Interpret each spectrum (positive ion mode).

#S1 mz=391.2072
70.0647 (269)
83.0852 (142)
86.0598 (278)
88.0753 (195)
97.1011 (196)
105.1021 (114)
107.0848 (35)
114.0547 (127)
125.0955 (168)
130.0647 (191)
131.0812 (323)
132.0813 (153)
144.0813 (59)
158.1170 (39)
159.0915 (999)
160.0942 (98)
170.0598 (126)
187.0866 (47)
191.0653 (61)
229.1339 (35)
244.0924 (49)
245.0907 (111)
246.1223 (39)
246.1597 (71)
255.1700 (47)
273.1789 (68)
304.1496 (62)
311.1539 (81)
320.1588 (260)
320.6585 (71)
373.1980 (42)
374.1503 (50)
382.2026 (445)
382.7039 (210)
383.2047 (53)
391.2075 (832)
Ion formula probably C17H31N2O8+. The call may need more than this one scan. Estimated probability 0.52. RT = 278 s.
Peak assignments: 70.0647 C4H8N+; 83.0852 C6H11+; 86.0598 C4H8NO+; 88.0753 C4H10NO+; 97.1011 C7H13+; 105.1021 C4H13N2O+; 114.0547 C5H8NO2+; 125.0955 C8H13O+; 130.0647 C9H8N+; 131.0812 C5H11N2O2+; 132.0813 C9H10N+; 144.0813 C10H10N+; 159.0915 C10H11N2+; 170.0598 C11H8NO+; 187.0866 C11H11N2O+; 191.0653 C6H11N2O5+; 255.1700 C13H23N2O3+; 373.1980 C17H29N2O7+ (loss of H2O); 391.2075 C17H31N2O8+ precursor

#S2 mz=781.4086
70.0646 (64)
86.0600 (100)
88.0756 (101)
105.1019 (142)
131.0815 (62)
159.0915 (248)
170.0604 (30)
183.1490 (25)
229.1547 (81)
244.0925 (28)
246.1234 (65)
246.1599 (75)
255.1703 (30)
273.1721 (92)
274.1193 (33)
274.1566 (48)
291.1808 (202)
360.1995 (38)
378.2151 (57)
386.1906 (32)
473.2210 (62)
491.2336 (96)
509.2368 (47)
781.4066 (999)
Small ions: 159.0915 C10H11N2+, 131.0815 C5H11N2O2+, 105.1019 C4H13N2O+, 88.0756 C4H10NO+, 86.0600 C4H8NO+, 70.0646 C4H8N+. RT = 281 s

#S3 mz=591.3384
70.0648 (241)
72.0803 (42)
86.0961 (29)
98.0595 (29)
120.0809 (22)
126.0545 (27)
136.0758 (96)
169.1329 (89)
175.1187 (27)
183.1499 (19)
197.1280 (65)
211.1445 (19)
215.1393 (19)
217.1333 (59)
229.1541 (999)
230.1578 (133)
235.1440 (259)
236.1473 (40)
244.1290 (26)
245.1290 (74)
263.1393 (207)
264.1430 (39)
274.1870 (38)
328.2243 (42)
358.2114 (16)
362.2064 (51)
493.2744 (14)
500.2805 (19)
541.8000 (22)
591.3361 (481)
Small ions: 136.0758 C8H10NO+, 70.0648 C4H8N+. RT = 280 s

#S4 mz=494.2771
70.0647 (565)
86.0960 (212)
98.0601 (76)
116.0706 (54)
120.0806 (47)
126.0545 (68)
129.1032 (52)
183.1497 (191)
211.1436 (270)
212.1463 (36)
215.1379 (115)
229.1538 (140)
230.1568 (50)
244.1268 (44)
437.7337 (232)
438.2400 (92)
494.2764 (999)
Small ions: 116.0706 C5H10NO2+, 98.0601 C5H8NO+, 86.0960 C5H12N+, 70.0647 C4H8N+. RT = 272 s

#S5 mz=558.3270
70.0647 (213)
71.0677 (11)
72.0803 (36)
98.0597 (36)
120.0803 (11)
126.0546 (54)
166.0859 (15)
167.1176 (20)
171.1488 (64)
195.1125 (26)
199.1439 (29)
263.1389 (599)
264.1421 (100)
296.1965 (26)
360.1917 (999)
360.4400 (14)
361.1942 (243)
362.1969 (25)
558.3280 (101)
Likely CC(C)C(N)C(=O)NC(C(=O)N1CCCC1C(=O)N1CCCC1C(=O)NC(Cc1ccccc1)C(=O)O)C(C)C or a close isomer (C29H43N5O6, [M+H]+). Likely class: Polypeptides. Estimated probability 0.79. RT = 268 s.
Ranked candidates for C29H43N5O6 [M+H]+: CC(C)C(N)C(=O)NC(C(=O)N1CCCC1C(=O)N1CCCC1C(=O)NC(Cc1ccccc1)C(=O)O)C(C)C (0.79); none of these (0.21)
Peak assignments: 70.0647 C4H8N+; 126.0546 C6H8NO2+; 171.1488 C9H19N2O+; 263.1389 C14H19N2O3+; 360.1917 C19H26N3O4+; 558.3280 C29H44N5O6+ precursor

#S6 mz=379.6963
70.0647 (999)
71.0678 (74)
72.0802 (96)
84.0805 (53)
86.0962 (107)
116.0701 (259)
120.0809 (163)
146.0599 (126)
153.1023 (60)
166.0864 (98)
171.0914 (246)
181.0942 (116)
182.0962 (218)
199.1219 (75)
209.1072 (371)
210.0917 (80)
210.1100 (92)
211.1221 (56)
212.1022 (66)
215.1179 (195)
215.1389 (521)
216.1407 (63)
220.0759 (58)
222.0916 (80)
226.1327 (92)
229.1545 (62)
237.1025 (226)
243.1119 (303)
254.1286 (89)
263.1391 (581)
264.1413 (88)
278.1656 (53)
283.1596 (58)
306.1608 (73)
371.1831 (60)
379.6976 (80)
Small ions: 171.0914 C11H11N2+, 153.1023 C8H13N2O+, 116.0701 C5H10NO2+, 86.0962 C5H12N+, 84.0805 C5H10N+, 72.0802 C4H10N+, 70.0647 C4H8N+. RT = 263 s

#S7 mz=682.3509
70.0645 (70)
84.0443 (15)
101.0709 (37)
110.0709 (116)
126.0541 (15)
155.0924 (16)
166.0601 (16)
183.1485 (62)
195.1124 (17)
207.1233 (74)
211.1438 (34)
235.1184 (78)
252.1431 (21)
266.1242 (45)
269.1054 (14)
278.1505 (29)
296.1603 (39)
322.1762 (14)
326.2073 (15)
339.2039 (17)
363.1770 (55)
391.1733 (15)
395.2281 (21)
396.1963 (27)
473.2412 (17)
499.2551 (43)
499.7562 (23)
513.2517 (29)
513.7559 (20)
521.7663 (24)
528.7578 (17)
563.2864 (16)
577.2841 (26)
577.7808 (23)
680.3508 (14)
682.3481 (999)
Small ions: 155.0924 C6H11N4O+, 110.0709 C5H8N3+, 101.0709 C4H9N2O+, 84.0443 C4H6NO+, 70.0645 C4H8N+. RT = 264 s

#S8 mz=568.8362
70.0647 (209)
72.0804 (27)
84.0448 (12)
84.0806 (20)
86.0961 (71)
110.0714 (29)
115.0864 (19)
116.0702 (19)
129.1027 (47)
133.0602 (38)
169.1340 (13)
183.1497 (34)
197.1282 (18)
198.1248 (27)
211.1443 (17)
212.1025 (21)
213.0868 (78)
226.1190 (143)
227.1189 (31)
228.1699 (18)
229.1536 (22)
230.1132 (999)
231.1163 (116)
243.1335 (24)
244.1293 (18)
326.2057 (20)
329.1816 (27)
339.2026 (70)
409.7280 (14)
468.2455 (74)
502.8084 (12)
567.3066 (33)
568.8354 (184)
Small ions: 86.0961 C5H12N+, 70.0647 C4H8N+. RT = 263 s

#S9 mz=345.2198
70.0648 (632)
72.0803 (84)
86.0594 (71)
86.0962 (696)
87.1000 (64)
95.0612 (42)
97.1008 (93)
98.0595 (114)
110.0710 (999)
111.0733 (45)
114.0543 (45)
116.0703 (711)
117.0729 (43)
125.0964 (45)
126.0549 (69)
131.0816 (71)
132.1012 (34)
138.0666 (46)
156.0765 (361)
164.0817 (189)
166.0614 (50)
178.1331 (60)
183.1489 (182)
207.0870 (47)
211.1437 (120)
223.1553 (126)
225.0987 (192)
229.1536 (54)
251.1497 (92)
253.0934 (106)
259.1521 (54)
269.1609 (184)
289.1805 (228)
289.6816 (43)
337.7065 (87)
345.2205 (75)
Small ions: 131.0816 C5H11N2O2+, 126.0549 C6H8NO2+, 116.0703 C5H10NO2+, 110.0710 C5H8N3+, 97.1008 C7H13+, 86.0962 C5H12N+, 86.0594 C4H8NO+, 72.0803 C4H10N+, 70.0648 C4H8N+. RT = 263 s

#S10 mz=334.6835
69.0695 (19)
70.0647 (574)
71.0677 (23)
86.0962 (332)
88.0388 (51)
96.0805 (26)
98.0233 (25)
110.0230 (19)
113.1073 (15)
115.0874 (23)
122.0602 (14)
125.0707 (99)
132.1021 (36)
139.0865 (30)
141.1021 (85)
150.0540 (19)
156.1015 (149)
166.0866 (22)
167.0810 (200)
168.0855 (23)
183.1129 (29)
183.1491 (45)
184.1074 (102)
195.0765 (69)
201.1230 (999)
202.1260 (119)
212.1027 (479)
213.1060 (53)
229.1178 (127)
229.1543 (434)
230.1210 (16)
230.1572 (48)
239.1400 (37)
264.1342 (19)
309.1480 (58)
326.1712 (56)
Small ions: 88.0388 C3H6NO2+, 86.0962 C5H12N+, 70.0647 C4H8N+. RT = 262 s

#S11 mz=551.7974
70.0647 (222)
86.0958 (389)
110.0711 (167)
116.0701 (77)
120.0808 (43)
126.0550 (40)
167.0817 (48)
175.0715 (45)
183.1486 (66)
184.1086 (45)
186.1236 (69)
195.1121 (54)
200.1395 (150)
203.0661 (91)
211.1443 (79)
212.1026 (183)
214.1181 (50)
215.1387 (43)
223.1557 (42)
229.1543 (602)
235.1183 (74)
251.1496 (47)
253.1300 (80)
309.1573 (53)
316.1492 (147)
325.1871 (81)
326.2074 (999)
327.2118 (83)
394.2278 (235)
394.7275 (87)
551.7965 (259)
Small ions: 116.0701 C5H10NO2+, 86.0958 C5H12N+, 70.0647 C4H8N+. RT = 271 s

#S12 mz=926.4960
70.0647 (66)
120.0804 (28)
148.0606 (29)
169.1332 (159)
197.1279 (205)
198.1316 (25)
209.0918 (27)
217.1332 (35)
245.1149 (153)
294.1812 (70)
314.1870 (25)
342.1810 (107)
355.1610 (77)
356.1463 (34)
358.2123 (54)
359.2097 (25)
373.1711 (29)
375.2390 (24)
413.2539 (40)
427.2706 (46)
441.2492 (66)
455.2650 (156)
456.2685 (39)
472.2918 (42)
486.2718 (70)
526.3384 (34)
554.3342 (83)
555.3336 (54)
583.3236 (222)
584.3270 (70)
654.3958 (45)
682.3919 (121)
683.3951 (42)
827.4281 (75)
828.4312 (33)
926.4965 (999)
Ion formula probably C45H68N9O12+. Estimated probability 0.70. RT = 282 s.
Ranked candidates for C45H67N9O12 [M+H]+: CCC(C)C(NC(=O)C(Cc1ccccc1)NC(=O)C1CCCN1C(=O)C1CCCN1C(=O)C(N)C(C)C)C(=O)NC(CCC(N)=O)C(=O)N1CCCC1C(=O)NC(CCC(=O)O)C(=O)O (0.11); CC(C)CC(NC(=O)C(Cc1ccccc1)NC(=O)C1CCCN1C(=O)C1CCCN1C(=O)C(N)C(C)C)C(=O)NC(CCC(N)=O)C(=O)N1CCCC1C(=O)NC(CCC(=O)O)C(=O)O (in silico) (0.03); none of these (0.86)
Peak assignments: 70.0647 C4H8N+; 169.1332 C9H17N2O+; 197.1279 C10H17N2O2+; 209.0918 C10H13N2O3+; 217.1332 C13H17N2O+; 245.1149 C11H13N6O+; 294.1812 C15H24N3O3+; 314.1870 C18H24N3O2+; 342.1810 C19H24N3O3+; 358.2123 C20H28N3O3+; 827.4281 C40H59N8O11+ (loss of C5H9NO); 926.4965 C45H68N9O12+ precursor

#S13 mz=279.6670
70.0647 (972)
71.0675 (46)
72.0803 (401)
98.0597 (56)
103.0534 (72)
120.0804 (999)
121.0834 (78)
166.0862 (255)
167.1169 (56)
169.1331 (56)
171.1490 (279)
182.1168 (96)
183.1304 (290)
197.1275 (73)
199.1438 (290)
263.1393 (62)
Small ions: 72.0803 C4H10N+, 70.0647 C4H8N+. RT = 269 s

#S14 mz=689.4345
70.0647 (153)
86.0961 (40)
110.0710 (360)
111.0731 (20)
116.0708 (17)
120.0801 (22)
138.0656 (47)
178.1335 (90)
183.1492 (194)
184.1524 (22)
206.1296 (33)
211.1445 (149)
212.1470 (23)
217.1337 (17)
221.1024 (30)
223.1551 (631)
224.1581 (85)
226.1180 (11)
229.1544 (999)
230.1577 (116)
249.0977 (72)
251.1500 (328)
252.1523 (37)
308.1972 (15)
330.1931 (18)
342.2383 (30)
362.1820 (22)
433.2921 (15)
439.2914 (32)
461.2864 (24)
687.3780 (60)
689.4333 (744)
Tentatively CC(C)CC(NC(=O)C1CCCN1C(=O)C(CC(C)C)NC(=O)C1CCCN1C(=O)C(CC(C)C)NC(=O)C(N)Cc1cnc[nH]1)C(=O)O or a related isomer (C34H56N8O7, [M+H]+). Estimated probability 0.51. RT = 277 s.
Ranked candidates for C34H56N8O7 [M+H]+: CC(C)CC(NC(=O)C1CCCN1C(=O)C(CC(C)C)NC(=O)C1CCCN1C(=O)C(CC(C)C)NC(=O)C(N)Cc1cnc[nH]1)C(=O)O (0.31); CC(C)CC(N)C(=O)NC(Cc1cnc[nH]1)C(=O)NC(CC(C)C)C(=O)N1CCCC1C(=O)NC(CC(C)C)C(=O)N1CCCC1C(=O)O (0.04); none of these (0.65)
Peak assignments: 70.0647 C4H8N+; 86.0961 C5H12N+; 110.0710 C5H8N3+; 138.0656 C6H8N3O+; 178.1335 C10H16N3+; 183.1492 C10H19N2O+; 211.1445 C11H19N2O2+; 223.1551 C11H19N4O+; 229.1544 C11H21N2O3+; 689.4333 C34H57N8O7+ precursor

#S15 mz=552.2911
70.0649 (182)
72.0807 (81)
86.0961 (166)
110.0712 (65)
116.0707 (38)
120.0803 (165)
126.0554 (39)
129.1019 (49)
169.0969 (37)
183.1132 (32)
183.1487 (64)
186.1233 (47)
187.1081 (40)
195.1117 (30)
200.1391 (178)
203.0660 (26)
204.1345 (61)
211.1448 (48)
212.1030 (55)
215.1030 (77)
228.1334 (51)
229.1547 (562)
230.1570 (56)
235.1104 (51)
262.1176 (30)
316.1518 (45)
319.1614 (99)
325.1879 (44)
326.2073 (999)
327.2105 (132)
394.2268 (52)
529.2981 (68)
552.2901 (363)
Formula candidates: C27H42N3O9+ (93% of fragment height). Small ions: 86.0961 C5H12N+, 72.0807 C4H10N+, 70.0649 C4H8N+. RT = 265 s

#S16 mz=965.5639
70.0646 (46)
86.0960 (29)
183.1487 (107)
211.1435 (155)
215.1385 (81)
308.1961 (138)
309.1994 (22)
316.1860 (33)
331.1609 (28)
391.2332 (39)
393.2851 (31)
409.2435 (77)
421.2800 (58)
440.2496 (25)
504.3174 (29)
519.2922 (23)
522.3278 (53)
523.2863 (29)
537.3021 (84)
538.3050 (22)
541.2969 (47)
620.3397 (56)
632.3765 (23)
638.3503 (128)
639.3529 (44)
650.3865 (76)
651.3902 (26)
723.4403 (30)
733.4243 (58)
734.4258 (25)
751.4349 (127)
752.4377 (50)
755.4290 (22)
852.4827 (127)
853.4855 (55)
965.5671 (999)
Tentatively CCC(C)C(N)C(=O)N1CCCC1C(=O)N1CCCC1C(=O)NC(CC(C)C)C(=O)NC(C(=O)NC(CCC(N)=O)C(=O)NC(C(=O)N1CCCC1C(=O)NC(C(=O)O)C(C)C)C(C)O)C(C)O or a related isomer (C45H76N10O13, [M+H]+). Likely class: Polypeptides. Estimated probability 0.52. RT = 285 s.
Ranked candidates for C45H76N10O13 [M+H]+: CCC(C)C(N)C(=O)N1CCCC1C(=O)N1CCCC1C(=O)NC(CC(C)C)C(=O)NC(C(=O)NC(CCC(N)=O)C(=O)NC(C(=O)N1CCCC1C(=O)NC(C(=O)O)C(C)C)C(C)O)C(C)O (0.52); none of these (0.48)
Peak assignments: 70.0646 C4H8N+; 86.0960 C5H12N+; 183.1487 C10H19N2O+; 211.1435 C11H19N2O2+; 215.1385 C10H19N2O3+; 308.1961 C16H26N3O3+; 965.5671 C45H77N10O13+ precursor

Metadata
Species: Burkholderia
Mass spectrometer: impact
This injection: medium: LB; time: 48 h; extract: solid-phase extraction
Project: Burkholderia trimethoprim LB
